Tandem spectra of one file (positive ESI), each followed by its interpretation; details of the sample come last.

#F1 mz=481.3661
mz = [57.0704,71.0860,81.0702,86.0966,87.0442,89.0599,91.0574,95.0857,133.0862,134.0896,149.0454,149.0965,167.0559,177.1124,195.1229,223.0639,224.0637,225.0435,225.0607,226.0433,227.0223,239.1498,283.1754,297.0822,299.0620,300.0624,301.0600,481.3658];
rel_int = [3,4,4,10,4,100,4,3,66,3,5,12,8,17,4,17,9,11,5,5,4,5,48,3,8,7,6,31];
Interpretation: C30H50NaO3+; most likely C30H50O3 as [M+Na]+. No structure assigned. A better scan would help confirm this. Confidence 0.75. Retention 6.2 min.
Chance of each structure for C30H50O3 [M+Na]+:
CC(=O)C(C)CCCC(C)CCCC(C)CCCC1(C)CCc2c(C)c(O)c(C)c(C)c2O1 (0.07)
Cc1c(C)c2c(c(C)c1OC=O)CCC(C)(CCCC(C)CCCC(C)CCCC(C)C)O2 (0.06)
CC(=O)Oc1c(C)c(C)c2c(c1C)CCC(CCCC(C)CCCC(C)CCCC(C)C)O2 (0.04)
other (0.83)
Assigned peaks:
71.0860 = C5H11+
87.0442 = C4H7O2+
149.0965 = C10H13O+
481.3658 = C30H50NaO3+ precursor

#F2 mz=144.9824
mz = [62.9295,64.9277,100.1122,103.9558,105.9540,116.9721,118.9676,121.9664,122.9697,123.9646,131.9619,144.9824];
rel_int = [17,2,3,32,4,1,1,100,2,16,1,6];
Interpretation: Likely inorganic or metal-containing ion. Confidence 0.80. Retention 6.3 min.

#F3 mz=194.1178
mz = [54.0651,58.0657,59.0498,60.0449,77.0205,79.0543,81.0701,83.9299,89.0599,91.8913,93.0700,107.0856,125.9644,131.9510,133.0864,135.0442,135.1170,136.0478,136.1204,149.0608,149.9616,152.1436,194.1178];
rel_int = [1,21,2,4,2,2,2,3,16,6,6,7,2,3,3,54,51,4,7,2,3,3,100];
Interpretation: Ion formula probably C11H16NO2+. Confidence 0.80. Retention 6.3 min.
Chance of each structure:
(3-carboxyphenyl)methyl-trimethylazanium, C[N+](C)(C)Cc1cccc(C(=O)O)c1 as [M]+ (0.30)
(4-carboxyphenyl)methyl-trimethylazanium, C[N+](C)(C)Cc1ccc(C(=O)O)cc1 as [M]+ (0.17)
1,3-Benzodioxolylbutanamine, CCC(N)Cc1ccc2c(c1)OCO2 as [M+H]+ (0.07)
other (0.46)
Assigned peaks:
58.0657 = C3H8N+
60.0449 = C2H6NO+
93.0700 = C7H9+
107.0856 = C8H11+ (C3H5NO2 lost)
135.0442 = C8H7O2+ (C3H9N lost)
135.1170 = C10H15+ (CHNO2 lost)
194.1178 = C11H16NO2+ precursor

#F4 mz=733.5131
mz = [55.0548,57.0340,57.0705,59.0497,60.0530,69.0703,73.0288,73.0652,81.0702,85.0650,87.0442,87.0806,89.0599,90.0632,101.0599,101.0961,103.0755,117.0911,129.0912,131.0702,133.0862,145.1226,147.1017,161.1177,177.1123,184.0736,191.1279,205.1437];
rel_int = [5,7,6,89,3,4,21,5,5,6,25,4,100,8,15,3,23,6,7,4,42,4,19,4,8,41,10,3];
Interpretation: Formula candidates: C38H74N2O9P+ 0.27. Fragments with one fitting formula: 147.1017 C7H15O3+, 133.0862 C6H13O3+, 129.0912 C7H13O2+, 117.0911 C6H13O2+, 103.0755 C5H11O2+, 101.0599 C5H9O2+, 89.0599 C4H9O2+, 87.0442 C4H7O2+, 85.0650 C5H9O+, 73.0288 C3H5O2+, 59.0497 C3H7O+, 57.0705 C4H9+, 57.0340 C3H5O+. Possible markers: 133.0862 (polyethylene glycol unit), 89.0599 (polyethylene glycol unit). Retention 6.3 min.

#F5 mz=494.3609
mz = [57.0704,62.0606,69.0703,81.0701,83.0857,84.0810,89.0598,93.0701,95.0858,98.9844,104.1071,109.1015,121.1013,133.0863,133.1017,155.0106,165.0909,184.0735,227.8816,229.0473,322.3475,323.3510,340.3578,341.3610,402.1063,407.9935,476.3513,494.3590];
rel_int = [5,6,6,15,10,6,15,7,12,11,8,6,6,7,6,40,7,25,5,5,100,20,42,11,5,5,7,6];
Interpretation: Tentatively the lipid LPE O-20:1 (C25H52NO6P, [M+H]+). Confidence 0.69. Retention 6.3 min.
Assigned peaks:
57.0704 = C4H9+
62.0606 = C2H8NO+
69.0703 = C5H9+
81.0701 = C6H9+
83.0857 = C6H11+
84.0810 = C5H10N+
93.0701 = C7H9+
95.0858 = C7H11+
98.9844 = H4O4P+
104.1071 = C5H14NO+
109.1015 = C8H13+
121.1013 = C9H13+
133.1017 = C10H13+
155.0106 = C3H8O5P+
165.0909 = C10H13O2+
184.0735 = C5H15NO4P+
322.3475 = C22H44N+
340.3578 = C22H46NO+
476.3513 = C25H51NO5P+ (H2O lost)
494.3590 = C25H53NO6P+ precursor

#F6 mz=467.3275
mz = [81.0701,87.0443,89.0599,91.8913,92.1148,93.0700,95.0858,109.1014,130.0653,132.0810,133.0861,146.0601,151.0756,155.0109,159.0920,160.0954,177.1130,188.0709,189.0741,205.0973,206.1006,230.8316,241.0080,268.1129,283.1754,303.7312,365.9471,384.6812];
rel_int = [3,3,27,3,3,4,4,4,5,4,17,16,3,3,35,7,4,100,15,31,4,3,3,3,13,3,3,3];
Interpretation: Tentatively the lipid FA 18:2 amide of tryptophan (C29H42N2O3, [M+H]+). Confidence 0.64. Retention 6.3 min.
Assigned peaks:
93.0700 = C7H9+
130.0653 = C9H8N+
146.0601 = C9H8NO+
159.0920 = C10H11N2+
188.0709 = C11H10NO2+
205.0973 = C11H13N2O2+

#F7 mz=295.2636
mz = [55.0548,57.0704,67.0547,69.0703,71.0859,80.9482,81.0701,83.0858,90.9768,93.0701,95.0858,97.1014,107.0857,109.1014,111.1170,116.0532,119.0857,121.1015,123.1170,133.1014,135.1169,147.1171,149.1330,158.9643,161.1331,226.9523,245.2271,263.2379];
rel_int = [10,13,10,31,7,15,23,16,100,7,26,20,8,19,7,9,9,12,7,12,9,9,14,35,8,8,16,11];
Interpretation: Composition C19H35O2+; not identified further. Likely class: Fatty Acyls. Confidence 1.00. Retention 6.3 min.
Assigned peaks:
55.0548 = C4H7+
57.0704 = C4H9+
67.0547 = C5H7+
69.0703 = C5H9+
71.0859 = C5H11+
81.0701 = C6H9+
83.0858 = C6H11+
93.0701 = C7H9+
95.0858 = C7H11+
97.1014 = C7H13+
107.0857 = C8H11+
109.1014 = C8H13+
111.1170 = C8H15+
119.0857 = C9H11+
121.1015 = C9H13+
123.1170 = C9H15+
133.1014 = C10H13+
135.1169 = C10H15+
147.1171 = C11H15+
149.1330 = C11H17+
161.1331 = C12H17+
245.2271 = C18H29+ (CH6O2 lost)
263.2379 = C18H31O+ (CH4O lost)

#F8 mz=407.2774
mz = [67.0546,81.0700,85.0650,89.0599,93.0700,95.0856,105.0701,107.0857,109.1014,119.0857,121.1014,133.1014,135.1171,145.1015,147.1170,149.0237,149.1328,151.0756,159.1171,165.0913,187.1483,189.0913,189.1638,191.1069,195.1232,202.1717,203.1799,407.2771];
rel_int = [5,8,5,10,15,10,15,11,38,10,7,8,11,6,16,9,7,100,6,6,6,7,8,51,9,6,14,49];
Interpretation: Ion formula probably C22H40NaO5+. This ion alone may not settle the call. Confidence 0.90. Retention 6.3 min.
Assigned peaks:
67.0546 = C5H7+
81.0700 = C6H9+
85.0650 = C5H9O+
93.0700 = C7H9+
95.0856 = C7H11+
105.0701 = C8H9+
107.0857 = C8H11+
109.1014 = C8H13+
119.0857 = C9H11+
121.1014 = C9H13+
133.1014 = C10H13+
135.1171 = C10H15+
145.1015 = C11H13+
147.1170 = C11H15+
149.1328 = C11H17+
151.0756 = C9H11O2+
159.1171 = C12H15+
165.0913 = C10H13O2+
187.1483 = C14H19+
189.0913 = C12H13O2+
189.1638 = C14H21+
191.1069 = C12H15O2+
195.1232 = C8H19O5+
203.1799 = C15H23+
407.2771 = C22H40NaO5+ precursor

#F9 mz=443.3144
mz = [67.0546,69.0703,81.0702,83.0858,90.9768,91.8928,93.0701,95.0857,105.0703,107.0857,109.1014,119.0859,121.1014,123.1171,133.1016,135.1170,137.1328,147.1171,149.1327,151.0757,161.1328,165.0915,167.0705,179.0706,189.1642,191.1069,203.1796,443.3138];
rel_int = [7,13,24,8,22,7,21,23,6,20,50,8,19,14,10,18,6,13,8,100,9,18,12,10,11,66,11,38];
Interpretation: Ion formula probably C26H44NaO4+. This ion alone may not settle the call. Confidence 0.66. Retention 6.3 min.
Assigned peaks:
67.0546 = C5H7+
69.0703 = C5H9+
81.0702 = C6H9+
83.0858 = C6H11+
93.0701 = C7H9+
95.0857 = C7H11+
105.0703 = C8H9+
107.0857 = C8H11+
109.1014 = C8H13+
119.0859 = C9H11+
121.1014 = C9H13+
123.1171 = C9H15+
133.1016 = C10H13+
135.1170 = C10H15+
137.1328 = C10H17+
147.1171 = C11H15+
149.1327 = C11H17+
151.0757 = C9H11O2+
161.1328 = C12H17+
165.0915 = C10H13O2+
167.0705 = C9H11O3+
179.0706 = C10H11O3+
189.1642 = C14H21+
191.1069 = C12H15O2+
203.1796 = C15H23+
443.3138 = C26H44NaO4+ precursor

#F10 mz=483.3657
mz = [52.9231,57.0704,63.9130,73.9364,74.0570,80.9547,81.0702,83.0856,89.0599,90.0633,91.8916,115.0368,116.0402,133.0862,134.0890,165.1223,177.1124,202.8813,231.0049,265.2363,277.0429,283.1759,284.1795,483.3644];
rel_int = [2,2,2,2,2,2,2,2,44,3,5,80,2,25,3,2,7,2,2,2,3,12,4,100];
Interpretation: C26H52NaO6+; most likely C26H52O6 as [M+Na]+. No structure assigned. Confidence 0.80. Retention 6.3 min.
Assigned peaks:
115.0368 = C3H8NaO3+
483.3644 = C26H52NaO6+ precursor

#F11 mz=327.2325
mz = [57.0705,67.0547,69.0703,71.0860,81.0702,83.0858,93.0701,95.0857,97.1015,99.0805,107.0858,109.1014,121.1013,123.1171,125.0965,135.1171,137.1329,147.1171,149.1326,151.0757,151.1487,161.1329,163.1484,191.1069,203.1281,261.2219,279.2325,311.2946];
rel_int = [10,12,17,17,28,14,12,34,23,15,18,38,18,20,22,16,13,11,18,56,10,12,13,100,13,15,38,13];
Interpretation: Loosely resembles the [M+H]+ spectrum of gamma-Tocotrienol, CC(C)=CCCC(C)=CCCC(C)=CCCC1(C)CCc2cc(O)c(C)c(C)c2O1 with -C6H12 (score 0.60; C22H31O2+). Formula candidates: C22H31O2+ 0.90. Assuming C22H31O2+: peaks explained: 261.2219 C18H29O+, 191.1069 C12H15O2+, 163.1484 C12H19+, 161.1329 C12H17+, 151.1487 C11H19+, 151.0757 C9H11O2+, 149.1326 C11H17+, 147.1171 C11H15+, 137.1329 C10H17+, 135.1171 C10H15+, 125.0965 C8H13O+, 123.1171 C9H15+, 121.1013 C9H13+, 109.1014 C8H13+, 107.0858 C8H11+, 99.0805 C6H11O+, 97.1015 C7H13+, 95.0857 C7H11+, 93.0701 C7H9+, 83.0858 C6H11+, 81.0702 C6H9+, 71.0860 C5H11+, 69.0703 C5H9+, 67.0547 C5H7+, 57.0705 C4H9+. Retention 6.4 min.

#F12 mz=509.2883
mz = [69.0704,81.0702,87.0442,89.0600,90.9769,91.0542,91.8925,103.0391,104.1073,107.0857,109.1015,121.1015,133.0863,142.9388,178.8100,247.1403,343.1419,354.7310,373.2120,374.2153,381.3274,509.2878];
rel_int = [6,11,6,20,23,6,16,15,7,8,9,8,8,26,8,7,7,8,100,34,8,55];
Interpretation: Composition C29H42NaO6+; not identified further. This ion alone may not settle the call. Retention 6.4 min.

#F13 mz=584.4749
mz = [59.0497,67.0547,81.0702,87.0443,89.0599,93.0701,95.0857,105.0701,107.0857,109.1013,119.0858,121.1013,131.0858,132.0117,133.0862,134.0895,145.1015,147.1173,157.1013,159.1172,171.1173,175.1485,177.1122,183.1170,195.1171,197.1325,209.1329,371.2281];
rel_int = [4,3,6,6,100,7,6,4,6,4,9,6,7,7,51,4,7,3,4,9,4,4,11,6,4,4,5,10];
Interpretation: C30H66NO9+; most likely C30H62O9 as [M+NH4]+. No structure assigned. A better scan would help confirm this. Confidence 0.84. Retention 6.4 min.
Chance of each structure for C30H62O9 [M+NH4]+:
CCCCCCCCCCCCCCOCCOCCOCCOCCOCCOCCOCCOCCO (0.28)
other (0.72)
Assigned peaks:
81.0702 = C6H9+
87.0443 = C4H7O2+
89.0599 = C4H9O2+
93.0701 = C7H9+
95.0857 = C7H11+
107.0857 = C8H11+
109.1013 = C8H13+
119.0858 = C9H11+
121.1013 = C9H13+
131.0858 = C10H11+
133.0862 = C6H13O3+
145.1015 = C11H13+
157.1013 = C12H13+
159.1172 = C12H15+
175.1485 = C13H19+
177.1122 = C8H17O4+
183.1170 = C14H15+
197.1325 = C15H17+
209.1329 = C16H17+
371.2281 = C16H35O9+

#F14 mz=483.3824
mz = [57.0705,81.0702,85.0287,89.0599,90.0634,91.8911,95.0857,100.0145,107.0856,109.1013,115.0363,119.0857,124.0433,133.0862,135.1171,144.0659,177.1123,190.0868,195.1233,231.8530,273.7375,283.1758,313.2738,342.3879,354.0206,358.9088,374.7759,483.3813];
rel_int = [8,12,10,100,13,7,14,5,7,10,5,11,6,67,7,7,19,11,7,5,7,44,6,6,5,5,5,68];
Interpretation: Ion formula probably C30H52NaO3+. This spectrum alone may not be enough to confirm it. Confidence 0.55. Retention 6.4 min.
Assigned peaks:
57.0705 = C4H9+
81.0702 = C6H9+
85.0287 = C4H5O2+
95.0857 = C7H11+
107.0856 = C8H11+
109.1013 = C8H13+
115.0363 = C3H8NaO3+
119.0857 = C9H11+
135.1171 = C10H15+
313.2738 = C19H37O3+
483.3813 = C30H52NaO3+ precursor

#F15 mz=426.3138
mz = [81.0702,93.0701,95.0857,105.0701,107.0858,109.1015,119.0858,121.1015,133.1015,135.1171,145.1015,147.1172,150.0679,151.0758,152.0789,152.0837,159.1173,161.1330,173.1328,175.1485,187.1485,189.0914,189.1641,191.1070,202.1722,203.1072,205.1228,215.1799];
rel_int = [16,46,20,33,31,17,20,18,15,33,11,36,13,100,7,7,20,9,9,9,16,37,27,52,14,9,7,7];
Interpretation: Formula candidates: C24H45NO3P+ 0.45. Fragments with one fitting formula: 173.1328 C13H17+, 161.1330 C12H17+, 159.1173 C12H15+, 151.0758 C9H11O2+, 147.1172 C11H15+, 145.1015 C11H13+, 135.1171 C10H15+, 133.1015 C10H13+, 121.1015 C9H13+, 119.0858 C9H11+, 109.1015 C8H13+, 107.0858 C8H11+, 105.0701 C8H9+, 95.0857 C7H11+, 93.0701 C7H9+, 81.0702 C6H9+. Retention 6.4 min.

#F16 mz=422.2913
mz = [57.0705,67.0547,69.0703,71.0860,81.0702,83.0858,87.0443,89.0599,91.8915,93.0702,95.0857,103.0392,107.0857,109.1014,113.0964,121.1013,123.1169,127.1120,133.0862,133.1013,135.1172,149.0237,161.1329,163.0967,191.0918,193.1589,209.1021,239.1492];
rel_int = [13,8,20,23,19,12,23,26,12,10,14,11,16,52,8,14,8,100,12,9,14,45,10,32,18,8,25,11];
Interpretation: C24H40NO5+; most likely C24H36O5 as [M+NH4]+. No structure assigned. A better scan would help confirm this. Confidence 0.70. Retention 6.4 min.
Assigned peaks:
57.0705 = C4H9+
67.0547 = C5H7+
69.0703 = C5H9+
71.0860 = C5H11+
81.0702 = C6H9+
83.0858 = C6H11+
87.0443 = C4H7O2+
93.0702 = C7H9+
95.0857 = C7H11+
103.0392 = C4H7O3+
107.0857 = C8H11+
109.1014 = C8H13+
113.0964 = C7H13O+
121.1013 = C9H13+
123.1169 = C9H15+
127.1120 = C8H15O+
133.1013 = C10H13+
135.1172 = C10H15+
149.0237 = C8H5O3+
161.1329 = C12H17+
163.0967 = C7H15O4+
191.0918 = C8H15O5+
193.1589 = C13H21O+

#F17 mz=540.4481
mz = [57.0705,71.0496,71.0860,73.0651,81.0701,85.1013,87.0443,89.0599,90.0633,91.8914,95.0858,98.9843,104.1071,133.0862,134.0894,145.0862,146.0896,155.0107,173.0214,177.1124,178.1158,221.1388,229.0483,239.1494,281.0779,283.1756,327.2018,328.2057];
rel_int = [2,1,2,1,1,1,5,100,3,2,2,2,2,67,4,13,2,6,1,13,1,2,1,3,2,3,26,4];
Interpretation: Tentatively CCCCCCCCCCCCCCOCCOCCOCCOCCOCCOCCOCCO or a related isomer (C28H58O8, [M+NH4]+). Likely class: Organooxygen compounds. Confidence 0.59. Retention 6.4 min.
Chance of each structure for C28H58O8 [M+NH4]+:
CCCCCCCCCCCCCCOCCOCCOCCOCCOCCOCCOCCO (0.59)
other (0.41)
Assigned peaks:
87.0443 = C4H7O2+
145.0862 = C7H13O3+
327.2018 = C14H31O8+

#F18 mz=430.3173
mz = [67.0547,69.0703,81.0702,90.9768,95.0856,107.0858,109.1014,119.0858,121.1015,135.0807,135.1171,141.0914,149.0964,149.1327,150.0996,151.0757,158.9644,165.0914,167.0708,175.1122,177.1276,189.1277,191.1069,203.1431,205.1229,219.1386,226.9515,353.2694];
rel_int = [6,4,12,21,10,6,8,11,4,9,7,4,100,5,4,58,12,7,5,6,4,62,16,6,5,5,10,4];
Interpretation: Ion formula probably C23H44NO6+. A better scan would help confirm this. Confidence 0.87. Retention 6.4 min.
Assigned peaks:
67.0547 = C5H7+
69.0703 = C5H9+
81.0702 = C6H9+
95.0856 = C7H11+
107.0858 = C8H11+
109.1014 = C8H13+
119.0858 = C9H11+
121.1015 = C9H13+
135.0807 = C9H11O+
135.1171 = C10H15+
149.0964 = C10H13O+
149.1327 = C11H17+
151.0757 = C9H11O2+
165.0914 = C10H13O2+
167.0708 = C9H11O3+
175.1122 = C12H15O+
177.1276 = C12H17O+
189.1277 = C13H17O+
191.1069 = C12H15O2+
203.1431 = C14H19O+
205.1229 = C13H17O2+
219.1386 = C14H19O2+
353.2694 = C21H37O4+ (C2H7NO2 lost)

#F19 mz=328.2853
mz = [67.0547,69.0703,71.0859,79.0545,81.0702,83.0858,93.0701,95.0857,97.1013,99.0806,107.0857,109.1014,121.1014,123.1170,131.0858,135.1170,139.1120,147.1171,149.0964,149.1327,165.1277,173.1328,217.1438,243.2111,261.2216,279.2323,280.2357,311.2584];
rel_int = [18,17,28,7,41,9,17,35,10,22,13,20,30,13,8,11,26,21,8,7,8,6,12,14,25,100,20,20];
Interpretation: C19H38NO3+; most likely C19H34O3 as [M+NH4]+. No structure assigned. Confidence 0.90. Retention 6.4 min.
Assigned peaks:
67.0547 = C5H7+
69.0703 = C5H9+
71.0859 = C5H11+
79.0545 = C6H7+
81.0702 = C6H9+
83.0858 = C6H11+
93.0701 = C7H9+
95.0857 = C7H11+
97.1013 = C7H13+
99.0806 = C6H11O+
107.0857 = C8H11+
109.1014 = C8H13+
121.1014 = C9H13+
123.1170 = C9H15+
131.0858 = C10H11+
135.1170 = C10H15+
139.1120 = C9H15O+
147.1171 = C11H15+
149.0964 = C10H13O+
149.1327 = C11H17+
165.1277 = C11H17O+
173.1328 = C13H17+
243.2111 = C18H27+ (CH11NO3 lost)
261.2216 = C18H29O+ (CH9NO2 lost)
279.2323 = C18H31O2+ (CH7NO lost)
311.2584 = C19H35O3+ (NH3 lost)

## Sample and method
Organism or sample type: Mus musculus
Acquired on: Q Exactive
Sample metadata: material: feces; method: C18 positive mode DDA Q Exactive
Title: Maternal Infant Mouse Antibiotics
Repository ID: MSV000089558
